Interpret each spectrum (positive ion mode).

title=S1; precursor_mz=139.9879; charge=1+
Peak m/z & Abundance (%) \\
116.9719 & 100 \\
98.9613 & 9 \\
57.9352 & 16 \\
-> Reads as inorganic or metal-containing ion. Retention 654 s.

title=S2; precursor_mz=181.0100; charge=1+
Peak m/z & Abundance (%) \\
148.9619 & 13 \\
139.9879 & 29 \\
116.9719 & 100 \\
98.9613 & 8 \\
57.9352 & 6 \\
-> Reads as inorganic or metal-containing ion. Retention 666 s.

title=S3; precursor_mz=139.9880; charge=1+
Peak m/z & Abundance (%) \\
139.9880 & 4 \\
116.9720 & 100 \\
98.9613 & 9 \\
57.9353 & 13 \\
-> Reads as inorganic or metal-containing ion. Retention 684 s.

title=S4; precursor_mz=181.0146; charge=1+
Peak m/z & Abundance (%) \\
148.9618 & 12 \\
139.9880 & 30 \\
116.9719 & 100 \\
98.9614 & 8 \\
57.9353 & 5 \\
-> Reads as inorganic or metal-containing ion. Retention 696 s.

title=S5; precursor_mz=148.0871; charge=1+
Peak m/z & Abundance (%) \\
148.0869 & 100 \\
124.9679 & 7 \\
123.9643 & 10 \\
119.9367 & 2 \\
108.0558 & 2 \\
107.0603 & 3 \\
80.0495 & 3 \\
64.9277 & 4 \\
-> Likely formula C8H9N3 ([M+H]+, ion C8H10N3+). Retention 702 s.

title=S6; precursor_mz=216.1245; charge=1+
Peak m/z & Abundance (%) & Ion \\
216.1254 & 100 & C11H14N5+ (precursor) \\
159.1811 & 6 &  \\
151.9388 & 8 &  \\
134.0714 & 31 & C7H8N3+ \\
-> Likely formula C11H13N5 ([M+H]+, ion C11H14N5+). Retention 703 s.

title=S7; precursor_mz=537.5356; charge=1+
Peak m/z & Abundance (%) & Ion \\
537.5308 & 4 & C34H69N2O2+ (precursor) \\
299.3055 & 19 & C18H39N2O+ \\
283.2829 & 4 &  \\
282.2791 & 100 & C18H36NO+ \\
281.2946 & 22 & C18H37N2+ \\
-> Tentatively N-[2-(hexadecanoylamino)ethyl]hexadecanamide, CCCCCCCCCCCCCCCC(=O)NCCNC(=O)CCCCCCCCCCCCCCC or a related isomer (C34H68N2O2, [M+H]+). Retention 704 s.
Chance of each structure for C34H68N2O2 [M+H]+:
  N-[2-(hexadecanoylamino)ethyl]hexadecanamide, CCCCCCCCCCCCCCCC(=O)NCCNC(=O)CCCCCCCCCCCCCCC 0.68
  other 0.32

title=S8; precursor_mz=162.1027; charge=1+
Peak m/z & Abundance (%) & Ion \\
162.1027 & 100 & C9H12N3+ (precursor) \\
149.0887 & 2 &  \\
135.0920 & 3 & C8H11N2+ \\
122.0838 & 17 & C7H10N2+• \\
122.0710 & 3 & C6H8N3+ \\
121.0764 & 2 & C7H9N2+ \\
111.9683 & 6 &  \\
110.0712 & 11 & C5H8N3+ \\
105.0339 & 2 &  \\
77.9853 & 1 &  \\
-> Likely formula C9H11N3 ([M+H]+, ion C9H12N3+). Retention 704 s.

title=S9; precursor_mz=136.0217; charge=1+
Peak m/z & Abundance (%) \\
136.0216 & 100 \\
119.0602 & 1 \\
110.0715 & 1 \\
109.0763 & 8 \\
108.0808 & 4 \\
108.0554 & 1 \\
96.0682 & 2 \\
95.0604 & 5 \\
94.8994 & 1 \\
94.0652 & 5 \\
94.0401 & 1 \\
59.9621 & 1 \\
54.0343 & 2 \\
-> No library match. Formula: undetermined. Retention 705 s.

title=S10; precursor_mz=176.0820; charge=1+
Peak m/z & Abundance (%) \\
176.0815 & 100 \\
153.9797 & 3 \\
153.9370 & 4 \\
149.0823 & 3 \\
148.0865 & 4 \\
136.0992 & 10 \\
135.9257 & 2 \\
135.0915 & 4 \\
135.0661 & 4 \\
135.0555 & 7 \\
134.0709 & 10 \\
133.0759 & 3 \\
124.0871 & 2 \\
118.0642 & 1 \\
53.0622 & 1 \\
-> Composition C9H10N3O+; not identified further. Retention 705 s.

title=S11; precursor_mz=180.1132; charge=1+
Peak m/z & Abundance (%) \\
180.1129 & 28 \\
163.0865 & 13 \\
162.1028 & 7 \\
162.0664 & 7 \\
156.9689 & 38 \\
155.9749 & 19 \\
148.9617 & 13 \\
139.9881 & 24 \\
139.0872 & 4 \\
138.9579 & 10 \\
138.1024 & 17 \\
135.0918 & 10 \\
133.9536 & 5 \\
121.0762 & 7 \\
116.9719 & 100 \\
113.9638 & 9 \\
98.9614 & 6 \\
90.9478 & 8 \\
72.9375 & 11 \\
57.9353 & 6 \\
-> Ion formula probably C9H14N3O+. This scan alone may not settle the call. Some main peaks are unassigned, so the spectrum may be mixed. Retention 706 s.

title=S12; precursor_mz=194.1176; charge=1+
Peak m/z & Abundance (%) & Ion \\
194.1170 & 100 & C11H16NO2+ (precursor) \\
189.8806 & 3 &  \\
152.1181 & 5 &  \\
152.0931 & 2 &  \\
152.0813 & 3 &  \\
136.0863 & 2 &  \\
135.1165 & 3 & C10H15+ \\
135.0917 & 4 &  \\
135.0441 & 71 & C8H7O2+ \\
107.0494 & 4 & C7H7O+ \\
58.0656 & 24 & C3H8N+ \\
-> Likely formula C11H15NO2 ([M+H]+, ion C11H16NO2+). This scan alone may not settle the call. Retention 707 s.

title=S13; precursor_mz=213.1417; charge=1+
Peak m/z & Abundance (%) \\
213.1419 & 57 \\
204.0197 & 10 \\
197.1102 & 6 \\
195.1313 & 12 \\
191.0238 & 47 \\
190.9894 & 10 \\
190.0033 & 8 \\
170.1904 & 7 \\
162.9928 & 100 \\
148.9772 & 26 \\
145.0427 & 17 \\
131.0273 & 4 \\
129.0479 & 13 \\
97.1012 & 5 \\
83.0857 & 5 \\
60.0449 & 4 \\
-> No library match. Formula: undetermined. Losses from the precursor: H2O to 195.1313. Fragments with one fitting formula: 97.1012 C7H13+. Retention 707 s.

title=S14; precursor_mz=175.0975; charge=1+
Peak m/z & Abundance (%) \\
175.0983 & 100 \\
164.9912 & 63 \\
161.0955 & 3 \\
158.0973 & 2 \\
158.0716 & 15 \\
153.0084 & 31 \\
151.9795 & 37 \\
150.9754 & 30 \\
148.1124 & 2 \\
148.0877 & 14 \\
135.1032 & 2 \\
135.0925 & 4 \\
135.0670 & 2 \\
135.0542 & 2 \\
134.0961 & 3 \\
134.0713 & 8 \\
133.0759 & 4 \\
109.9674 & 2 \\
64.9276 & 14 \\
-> Composition C9H11N4+; not identified further. This scan alone may not settle the call. Retention 707 s.

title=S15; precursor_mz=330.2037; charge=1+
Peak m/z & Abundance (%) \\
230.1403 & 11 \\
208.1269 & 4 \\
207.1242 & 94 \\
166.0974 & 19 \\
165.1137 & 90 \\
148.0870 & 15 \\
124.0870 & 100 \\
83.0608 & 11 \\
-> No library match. Formula candidates: C16H24N7O+ 0.18. Fragments with one fitting formula: 166.0974 C8H12N3O+, 165.1137 C8H13N4+, 124.0870 C6H10N3+, 83.0608 C4H7N2+. Retention 709 s.

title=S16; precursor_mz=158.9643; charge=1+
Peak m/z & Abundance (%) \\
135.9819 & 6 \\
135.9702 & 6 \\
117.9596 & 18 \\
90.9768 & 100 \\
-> Reads as inorganic or metal-containing ion. Retention 709 s.

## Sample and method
Organism or sample type: Mus musculus
Acquired on: Q Exactive
Sample: time: day 64; material: blood plasma; treatment: heat-killed Mycobacterium vaccae immunization; social defeat: no (home cage control); method: C18 reverse phase, positive mode, Q Exactive; setting: normal light:dark cycle; latitude and longitude as deposited: 40.10 N, 107.25 W; strain: C57BL/6N
Title: ONR Primary - plasma
